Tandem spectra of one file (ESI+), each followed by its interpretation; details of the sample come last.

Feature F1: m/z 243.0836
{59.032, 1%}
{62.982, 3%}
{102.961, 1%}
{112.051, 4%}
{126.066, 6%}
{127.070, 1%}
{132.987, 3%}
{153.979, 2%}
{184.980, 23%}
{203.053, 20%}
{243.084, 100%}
Low-mass fragments fit 126.066 C5H8N3O+, 112.051 C4H6N3O+. No confident formula. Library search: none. Observed at 0.4 min.

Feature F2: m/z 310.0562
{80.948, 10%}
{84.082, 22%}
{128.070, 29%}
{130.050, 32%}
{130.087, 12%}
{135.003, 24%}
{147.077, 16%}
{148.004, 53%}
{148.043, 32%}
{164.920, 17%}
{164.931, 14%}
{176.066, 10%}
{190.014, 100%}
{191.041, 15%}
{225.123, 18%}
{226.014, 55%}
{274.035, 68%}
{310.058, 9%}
Tentative composition C8H17NNaO8S+. This spectrum alone may not be enough to confirm it. Observed at 0.4 min.
Peak formulas, by exact mass: m/z 310.058 precursor; m/z 190.014 C4H9NNaO4S+; m/z 148.043 C5H10NO2S+; m/z 148.004 C2H7NNaO3S+; m/z 130.087 C6H12NO2+; m/z 130.050 C5H8NO3+; m/z 128.070 C6H10NO2+; m/z 84.082 C5H10N+
Possible structures for C8H17NO8S [M+Na]+ (probability): O=CC(NCCS(=O)(=O)O)C(O)C(O)C(O)CO (in silico) 0.10; other 0.90

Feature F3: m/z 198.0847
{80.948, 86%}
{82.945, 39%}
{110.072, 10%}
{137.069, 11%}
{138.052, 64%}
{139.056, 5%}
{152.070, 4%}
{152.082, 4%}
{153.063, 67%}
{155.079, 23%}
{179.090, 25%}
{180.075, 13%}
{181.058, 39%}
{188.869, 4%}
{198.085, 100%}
C6H13N3O3, seen as [M+Na]+; assigned to Citrulline, NC(=O)NCCCC(N)C(=O)O. Class: Carboxylic acids and derivatives. Observed at 0.4 min.
Peak formulas, by exact mass: m/z 198.085 precursor; m/z 181.058 C6H10N2NaO3+ (NH3 lost); m/z 180.075 C6H11N3NaO2+ (H2O lost); m/z 155.079 C5H12N2NaO2+ (HNCO lost); m/z 153.063 C5H10N2NaO2+ (CH3NO lost); m/z 138.052 C5H9NNaO2+ (CH4N2O lost); m/z 137.069 C5H10N2NaO+ (CH3NO2 lost); m/z 110.072 C5H8N3+ (CH5NaO3 lost)
Possible structures for C6H13N3O3 [M+Na]+ (probability): Citrulline, NC(=O)NCCCC(N)C(=O)O 0.95; other 0.05

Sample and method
Source: Rattus norvegicus
Acquired on: Q Exactive
Study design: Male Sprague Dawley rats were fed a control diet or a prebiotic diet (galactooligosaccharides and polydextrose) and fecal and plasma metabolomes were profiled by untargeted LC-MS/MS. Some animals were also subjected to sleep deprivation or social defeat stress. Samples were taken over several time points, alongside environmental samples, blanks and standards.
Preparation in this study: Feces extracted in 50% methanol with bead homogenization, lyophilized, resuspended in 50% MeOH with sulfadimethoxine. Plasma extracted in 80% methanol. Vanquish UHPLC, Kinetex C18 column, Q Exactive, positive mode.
Strain: Sprague Dawley
Sleep: sleep deprivation
Extract: methanol-water methanol-water (4:1)
Method: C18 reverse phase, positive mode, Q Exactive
Material: blood plasma
Latitude and longitude as deposited: 42.06 N, 87.67 W
Treatment: prebiotic diet (GOS and polydextrose)
Time: time point 4
Data set: ONR Primary - Stool and Plasma
